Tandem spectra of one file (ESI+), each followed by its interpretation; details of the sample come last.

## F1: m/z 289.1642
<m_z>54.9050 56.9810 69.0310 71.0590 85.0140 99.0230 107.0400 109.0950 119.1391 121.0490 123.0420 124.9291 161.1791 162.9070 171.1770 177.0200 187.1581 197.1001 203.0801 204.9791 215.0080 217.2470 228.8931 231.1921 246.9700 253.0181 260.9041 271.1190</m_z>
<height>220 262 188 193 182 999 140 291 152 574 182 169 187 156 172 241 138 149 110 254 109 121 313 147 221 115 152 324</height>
Unknown. tR 56.3 min.

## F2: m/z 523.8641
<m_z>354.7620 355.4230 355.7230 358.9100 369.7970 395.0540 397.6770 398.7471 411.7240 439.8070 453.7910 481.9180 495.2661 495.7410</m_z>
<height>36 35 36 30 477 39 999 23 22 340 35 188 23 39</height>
Reads as inorganic or metal-containing ion. tR 56.3 min.

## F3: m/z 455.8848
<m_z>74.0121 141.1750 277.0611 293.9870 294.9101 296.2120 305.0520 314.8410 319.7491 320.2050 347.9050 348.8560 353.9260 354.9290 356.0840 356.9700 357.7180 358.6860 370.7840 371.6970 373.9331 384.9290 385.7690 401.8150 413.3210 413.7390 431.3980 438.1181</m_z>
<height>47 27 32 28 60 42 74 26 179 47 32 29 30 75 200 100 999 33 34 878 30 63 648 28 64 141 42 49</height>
Reads as inorganic or metal-containing ion. tR 56.2 min.

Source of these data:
Source: Homo sapiens
Acquired on: Orbitrap Eclipse
Material: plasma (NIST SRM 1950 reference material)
Method: MS/MS in quadrupole linear ion trap
Dataset: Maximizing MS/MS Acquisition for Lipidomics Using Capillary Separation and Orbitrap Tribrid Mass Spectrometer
